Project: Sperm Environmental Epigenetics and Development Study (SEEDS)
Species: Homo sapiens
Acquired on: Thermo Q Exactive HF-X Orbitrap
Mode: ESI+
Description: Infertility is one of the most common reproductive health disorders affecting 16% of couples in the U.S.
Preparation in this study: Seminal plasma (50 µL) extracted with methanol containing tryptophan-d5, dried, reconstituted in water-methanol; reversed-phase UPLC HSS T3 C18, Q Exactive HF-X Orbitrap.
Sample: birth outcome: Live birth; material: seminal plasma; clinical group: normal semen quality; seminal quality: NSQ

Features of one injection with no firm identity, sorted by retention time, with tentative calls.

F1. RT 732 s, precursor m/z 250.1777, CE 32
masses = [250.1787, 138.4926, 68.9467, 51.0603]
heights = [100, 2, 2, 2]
Composition C13H25NNaO2+; not identified further. Another ion of the same compound would help confirm this.

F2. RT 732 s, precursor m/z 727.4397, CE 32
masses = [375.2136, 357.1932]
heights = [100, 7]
assignment = ["C20H32NaO5+", ""]
Ion formula probably C40H64NaO10+. A better scan would help confirm this. Confidence 0.79.

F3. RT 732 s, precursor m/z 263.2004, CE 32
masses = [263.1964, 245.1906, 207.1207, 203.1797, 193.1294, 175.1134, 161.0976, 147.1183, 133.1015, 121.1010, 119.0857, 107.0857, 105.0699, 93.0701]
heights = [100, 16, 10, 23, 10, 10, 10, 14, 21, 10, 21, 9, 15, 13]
Losses from the precursor: H2O to 245.1906, C2H4O2 to 203.1797. Tentative formulas, best first: C17H27O2+ 0.90. Assuming C17H27O2+: main product ions: 245.1906 C17H25O+, 203.1797 C15H23+, 133.1015 C10H13+, 121.1010 C9H13+, 119.0857 C9H11+, 107.0857 C8H11+, 105.0699 C8H9+, 93.0701 C7H9+. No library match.

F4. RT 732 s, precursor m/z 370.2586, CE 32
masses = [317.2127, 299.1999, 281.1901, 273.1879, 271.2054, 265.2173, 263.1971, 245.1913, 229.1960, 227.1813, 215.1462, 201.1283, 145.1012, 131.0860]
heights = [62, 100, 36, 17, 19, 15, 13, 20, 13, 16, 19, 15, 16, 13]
assignment = ["", "C20H27O2+ (loss of H9NO3)", "C20H25O+ (loss of H11NO4)", "", "C19H27O+ (loss of CH9NO4)", "C17H29O2+", "", "", "C17H25+", "", "", "C14H17O+", "C11H13+", "C10H11+"]
[M+NH4]+ of C20H32O5; probably Prostaglandin E2, CCCCCC(O)C=CC1C(O)CC(=O)C1CC=CCCCC(=O)O or a near isomer. Likely class: Fatty Acyls. Confidence 0.83.
Structure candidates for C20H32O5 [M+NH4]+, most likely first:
  49% Prostaglandin E2, CCCCCC(O)C=CC1C(O)CC(=O)C1CC=CCCCC(=O)O
  9% CCCCCC=CCC1C(=O)CC(O)C1C=CC(O)CCCC(=O)O
  42% none of these

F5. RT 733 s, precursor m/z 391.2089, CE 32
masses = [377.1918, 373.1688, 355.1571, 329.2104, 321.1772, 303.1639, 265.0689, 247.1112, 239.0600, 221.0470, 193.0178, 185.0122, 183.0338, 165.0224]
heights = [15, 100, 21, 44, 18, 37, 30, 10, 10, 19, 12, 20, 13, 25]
Ion formula probably C20H32NaO6+. A better scan would help confirm this. The spectrum may be mixed.

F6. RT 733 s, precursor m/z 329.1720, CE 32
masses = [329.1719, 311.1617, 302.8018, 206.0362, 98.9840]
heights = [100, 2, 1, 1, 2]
assignment = ["C18H26NaO4+ (precursor)", "C18H24NaO3+ (loss of H2O)", "", "", ""]
Ion formula probably C18H26NaO4+. Confidence 0.51.

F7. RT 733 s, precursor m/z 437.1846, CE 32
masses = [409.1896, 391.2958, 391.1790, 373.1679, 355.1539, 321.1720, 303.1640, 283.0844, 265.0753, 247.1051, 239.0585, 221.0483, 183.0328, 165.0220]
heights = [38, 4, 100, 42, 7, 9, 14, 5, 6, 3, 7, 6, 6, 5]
Losses from the precursor: CO to 409.1896, CH2O2 to 391.1790, CH2O2 + H2O to 373.1679. Formula: undetermined. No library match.

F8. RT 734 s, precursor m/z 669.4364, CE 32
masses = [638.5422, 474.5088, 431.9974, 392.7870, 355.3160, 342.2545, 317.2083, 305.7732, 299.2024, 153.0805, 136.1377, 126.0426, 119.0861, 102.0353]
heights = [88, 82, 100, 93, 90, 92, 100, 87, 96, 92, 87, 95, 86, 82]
Ion formula probably C40H61O8+. Much of the strong signal is not assigned to this ion.

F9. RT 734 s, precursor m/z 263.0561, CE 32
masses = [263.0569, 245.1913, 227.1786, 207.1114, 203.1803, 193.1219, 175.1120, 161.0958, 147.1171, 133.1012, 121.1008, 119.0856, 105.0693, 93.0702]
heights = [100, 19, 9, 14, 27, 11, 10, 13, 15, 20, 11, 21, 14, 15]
Likely inorganic or metal-containing ion. A better scan would help confirm this. Confidence 0.78. The spectrum may be mixed.

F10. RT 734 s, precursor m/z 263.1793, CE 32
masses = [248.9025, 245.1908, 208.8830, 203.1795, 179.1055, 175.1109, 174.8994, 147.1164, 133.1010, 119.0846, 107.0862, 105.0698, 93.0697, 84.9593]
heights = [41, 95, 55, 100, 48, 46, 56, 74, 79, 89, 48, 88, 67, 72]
Composition C20H23+; not identified further. Another ion of the same compound would help confirm this. The spectrum may be mixed.

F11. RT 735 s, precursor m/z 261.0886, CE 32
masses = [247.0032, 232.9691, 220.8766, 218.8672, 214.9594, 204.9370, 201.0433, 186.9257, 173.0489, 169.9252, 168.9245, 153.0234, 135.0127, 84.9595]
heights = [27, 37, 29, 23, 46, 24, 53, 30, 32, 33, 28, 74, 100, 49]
Ion formula probably C16H14NaO2+. Another ion of the same compound would help confirm this.

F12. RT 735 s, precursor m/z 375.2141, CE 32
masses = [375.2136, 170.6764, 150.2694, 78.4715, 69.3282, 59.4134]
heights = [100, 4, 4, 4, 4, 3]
Composition C20H32NaO5+; not identified further. A better scan would help confirm this.

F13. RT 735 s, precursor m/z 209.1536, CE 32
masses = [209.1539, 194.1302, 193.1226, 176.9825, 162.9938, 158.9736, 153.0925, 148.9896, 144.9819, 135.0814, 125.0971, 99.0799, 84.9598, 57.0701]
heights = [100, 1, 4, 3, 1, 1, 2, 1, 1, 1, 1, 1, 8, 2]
C13H21O2+; most likely C13H20O2 as [M+H]+. No structure assigned.

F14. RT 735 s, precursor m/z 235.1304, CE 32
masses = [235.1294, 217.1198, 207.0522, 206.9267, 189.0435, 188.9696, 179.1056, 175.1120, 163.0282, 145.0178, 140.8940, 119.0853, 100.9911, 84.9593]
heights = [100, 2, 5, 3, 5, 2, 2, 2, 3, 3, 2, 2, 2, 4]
Composition C12H20NaO3+; not identified further. Another ion of the same compound would help confirm this.

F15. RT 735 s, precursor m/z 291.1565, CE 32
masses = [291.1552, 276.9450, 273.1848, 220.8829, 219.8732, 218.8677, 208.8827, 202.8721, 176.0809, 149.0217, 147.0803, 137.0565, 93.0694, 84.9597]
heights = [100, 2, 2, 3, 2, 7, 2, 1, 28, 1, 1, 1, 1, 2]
assignment = ["C15H24NaO4+ (precursor)", "", "", "", "", "", "", "", "", "C6H6NaO3+", "C10H11O+", "C6H10NaO2+", "C7H9+", ""]
Ion formula probably C15H24NaO4+. A better scan would help confirm this. Confidence 0.80.

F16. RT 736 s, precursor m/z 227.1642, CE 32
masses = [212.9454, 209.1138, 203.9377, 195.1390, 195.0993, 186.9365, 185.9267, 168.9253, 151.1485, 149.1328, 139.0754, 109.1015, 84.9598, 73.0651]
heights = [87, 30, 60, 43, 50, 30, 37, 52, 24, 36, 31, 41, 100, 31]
Losses from the precursor: CH4O to 195.1390. By mass alone: 151.1485 C11H19+, 149.1328 C11H17+, 109.1015 C8H13+, 73.0651 C4H9O+. Formula: undetermined. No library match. The spectrum may be mixed.

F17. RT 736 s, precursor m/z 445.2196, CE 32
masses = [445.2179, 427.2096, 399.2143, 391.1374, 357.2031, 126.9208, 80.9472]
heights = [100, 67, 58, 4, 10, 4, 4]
assignment = ["C23H34NaO7+ (precursor)", "C23H32NaO6+ (loss of H2O)", "C22H32NaO5+ (loss of CH2O2)", "", "C20H30NaO4+ (loss of C3H4O3)", "", ""]
Ion formula probably C23H34NaO7+. Confidence 0.83.

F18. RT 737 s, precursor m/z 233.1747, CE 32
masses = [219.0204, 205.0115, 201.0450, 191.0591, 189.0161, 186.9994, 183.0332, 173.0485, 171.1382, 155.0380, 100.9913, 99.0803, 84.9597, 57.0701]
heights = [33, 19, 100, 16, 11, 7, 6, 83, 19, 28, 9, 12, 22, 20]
Ion formula probably C12H25O4+. The call may need more than this one scan. Much of the strong signal is not assigned to this ion. The spectrum may be mixed.

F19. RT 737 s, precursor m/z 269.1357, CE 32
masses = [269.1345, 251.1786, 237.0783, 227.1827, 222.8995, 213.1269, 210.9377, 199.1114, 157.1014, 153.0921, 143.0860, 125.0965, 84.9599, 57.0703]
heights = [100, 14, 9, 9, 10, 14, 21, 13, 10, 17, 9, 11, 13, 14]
By mass alone: 157.1014 C12H13+, 143.0860 C11H11+, 125.0965 C8H13O+, 57.0703 C4H9+. Formula: undetermined. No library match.

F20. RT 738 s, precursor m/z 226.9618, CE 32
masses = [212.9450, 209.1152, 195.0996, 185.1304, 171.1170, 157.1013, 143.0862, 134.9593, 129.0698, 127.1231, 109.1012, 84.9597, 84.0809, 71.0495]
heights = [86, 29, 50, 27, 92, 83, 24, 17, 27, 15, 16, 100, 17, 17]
Formula: undetermined. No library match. The spectrum may be mixed.

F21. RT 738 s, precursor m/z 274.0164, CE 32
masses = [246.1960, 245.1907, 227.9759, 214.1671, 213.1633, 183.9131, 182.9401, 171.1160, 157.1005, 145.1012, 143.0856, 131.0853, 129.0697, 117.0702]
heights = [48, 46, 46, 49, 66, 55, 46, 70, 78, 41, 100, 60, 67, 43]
Likely inorganic or metal-containing ion. A better scan would help confirm this. Confidence 0.78. The spectrum may be mixed.

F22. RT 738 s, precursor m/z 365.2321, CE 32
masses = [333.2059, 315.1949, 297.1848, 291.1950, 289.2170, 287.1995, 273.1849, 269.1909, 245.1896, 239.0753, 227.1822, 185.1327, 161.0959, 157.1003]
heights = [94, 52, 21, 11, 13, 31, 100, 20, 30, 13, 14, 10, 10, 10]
assignment = ["C20H29O4+ (loss of CH4O)", "C20H27O3+ (loss of CH6O2)", "C20H25O2+ (loss of CH8O3)", "C18H27O3+ (loss of C3H6O2)", "C19H29O2+ (loss of C2H4O3)", "", "C18H25O2+ (loss of C3H8O3)", "C19H25O+ (loss of C2H8O4)", "C17H25O+", "", "", "C14H17+", "C11H13O+", ""]
C21H33O5+; most likely C21H32O5 as [M+H]+. No structure assigned. Confidence 0.81.

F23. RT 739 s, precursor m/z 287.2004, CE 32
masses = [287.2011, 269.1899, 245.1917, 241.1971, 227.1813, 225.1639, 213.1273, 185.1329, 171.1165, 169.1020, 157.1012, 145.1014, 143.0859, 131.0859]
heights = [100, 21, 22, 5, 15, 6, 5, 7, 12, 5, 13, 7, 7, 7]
assignment = ["C19H27O2+ (precursor)", "C19H25O+ (loss of H2O)", "", "", "", "C17H21+ (loss of C2H6O2)", "C15H17O+ (loss of C4H10O)", "C14H17+", "C13H15+", "C13H13+", "C12H13+", "C11H13+", "C11H11+", "C10H11+"]
Composition C19H27O2+; not identified further. Confidence 1.00.

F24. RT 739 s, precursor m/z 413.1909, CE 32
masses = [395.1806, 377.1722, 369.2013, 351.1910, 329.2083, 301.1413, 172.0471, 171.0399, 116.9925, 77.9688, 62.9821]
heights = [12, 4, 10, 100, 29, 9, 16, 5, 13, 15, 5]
Losses from the precursor: H2O to 395.1806. By mass alone: 171.0399 C6H7N2O4+. Formula: undetermined. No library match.

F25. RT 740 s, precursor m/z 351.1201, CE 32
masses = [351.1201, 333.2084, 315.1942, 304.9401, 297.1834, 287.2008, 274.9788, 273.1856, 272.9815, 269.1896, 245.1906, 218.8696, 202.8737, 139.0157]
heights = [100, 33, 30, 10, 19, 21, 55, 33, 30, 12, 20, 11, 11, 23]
Formula: undetermined. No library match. The spectrum may be mixed.

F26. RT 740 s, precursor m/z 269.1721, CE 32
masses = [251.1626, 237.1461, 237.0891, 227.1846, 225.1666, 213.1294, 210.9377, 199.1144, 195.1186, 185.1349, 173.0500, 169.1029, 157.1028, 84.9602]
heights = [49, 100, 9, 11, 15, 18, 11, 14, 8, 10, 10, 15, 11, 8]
Losses from the precursor: H2O to 251.1626, CH4O to 237.1461. Formula: undetermined. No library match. The spectrum may be mixed.

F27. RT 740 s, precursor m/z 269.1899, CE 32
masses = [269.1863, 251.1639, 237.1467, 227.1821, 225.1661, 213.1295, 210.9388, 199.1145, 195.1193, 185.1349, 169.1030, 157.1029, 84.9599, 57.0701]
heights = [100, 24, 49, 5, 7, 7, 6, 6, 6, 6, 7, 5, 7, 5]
By mass alone: 57.0701 C4H9+. Formula: undetermined. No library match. The spectrum may be mixed.

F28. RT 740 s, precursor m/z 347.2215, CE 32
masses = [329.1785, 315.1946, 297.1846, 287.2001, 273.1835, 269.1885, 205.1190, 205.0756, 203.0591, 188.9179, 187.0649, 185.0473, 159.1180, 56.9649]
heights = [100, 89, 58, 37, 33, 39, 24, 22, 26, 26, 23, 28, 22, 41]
Ion formula probably C21H31O4+.

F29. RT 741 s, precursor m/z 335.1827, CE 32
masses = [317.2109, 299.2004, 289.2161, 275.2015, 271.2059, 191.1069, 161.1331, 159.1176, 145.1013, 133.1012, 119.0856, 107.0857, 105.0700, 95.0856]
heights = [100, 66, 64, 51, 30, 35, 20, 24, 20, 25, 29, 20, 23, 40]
assignment = ["", "", "", "", "", "C12H15O2+", "C12H17+", "C12H15+", "C11H13+", "C10H13+", "C9H11+", "C8H11+", "C8H9+", "C7H11+"]
Ion formula probably C17H28NaO5+. The call may need more than this one scan. Confidence 0.51. The spectrum may be mixed.
